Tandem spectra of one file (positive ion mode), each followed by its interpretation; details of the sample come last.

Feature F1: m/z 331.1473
{62.9825, 6%}
{80.9484, 6%}
{82.9456, 4%}
{96.9223, 10%}
{98.9196, 4%}
{124.0370, 4%}
{143.0315, 19%} "C4H8NaO4+"
{149.0685, 14%} "C6H10N2NaO+"
{150.0531, 4%} "C6H9NNaO2+"
{151.0480, 6%} "C5H8N2NaO2+"
{162.0499, 4%}
{164.0292, 6%}
{169.0954, 6%} "C6H14N2NaO2+"
{169.9860, 8%}
{191.0403, 8%}
{193.0578, 7%}
{194.0436, 3%}
{204.0840, 7%} "C6H15NNaO5+"
{211.0697, 30%} "C7H12N2NaO4+"
{211.1053, 70%} "C8H16N2NaO3+"
{211.9965, 100%}
{212.9749, 5%}
{214.0072, 7%}
{269.1107, 5%} "C10H18N2NaO5+"
{287.1218, 17%} "C10H20N2NaO6+"
{288.1557, 4%}
{296.0739, 3%}
{331.1481, 23%} "precursor"
-> C12H24N2NaO7+; most likely C12H24N2O7 as [M+Na]+. No structure assigned. Another ion of the same compound would help confirm this. Elutes at 0.3 min.

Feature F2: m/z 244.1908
{51.9107, 5%}
{69.0706, 11%} "C5H9+"
{71.0564, 7%}
{83.0861, 10%} "C6H11+"
{97.0652, 9%} "C6H9O+"
{121.1015, 9%} "C9H13+"
{149.1326, 34%} "C11H17+"
{166.1592, 13%} "C11H20N+"
{167.1433, 14%} "C11H19O+"
{182.1037, 7%}
{183.8056, 8%}
{196.0540, 7%}
{212.1645, 100%} "C12H22NO2+"
{213.1683, 11%}
-> C13H26NO3+; most likely C13H25NO3 as [M+H]+. No structure assigned. Elutes at 4.8 min.

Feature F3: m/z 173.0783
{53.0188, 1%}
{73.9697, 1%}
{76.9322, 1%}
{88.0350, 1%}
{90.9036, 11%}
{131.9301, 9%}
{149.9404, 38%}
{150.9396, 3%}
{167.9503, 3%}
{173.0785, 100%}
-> Best ion formula, uncertain: C6H14NaO4+. Elutes at 11.9 min.

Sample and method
Organism or sample type: Rattus norvegicus
Instrument: Q Exactive
Preparation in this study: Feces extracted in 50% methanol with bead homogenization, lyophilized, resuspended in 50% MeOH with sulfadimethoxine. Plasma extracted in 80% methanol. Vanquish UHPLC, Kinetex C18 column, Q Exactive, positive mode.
Sample metadata: treatment: control diet; method: C18 reverse phase, positive mode, Q Exactive; time: time point 4; latitude and longitude as deposited: 42.06 N, 87.67 W; extract: methanol-water methanol-water (4:1); material: blood plasma; sleep: sleep deprivation; strain: Sprague Dawley
Data set: ONR Primary - Stool and Plasma
Accession: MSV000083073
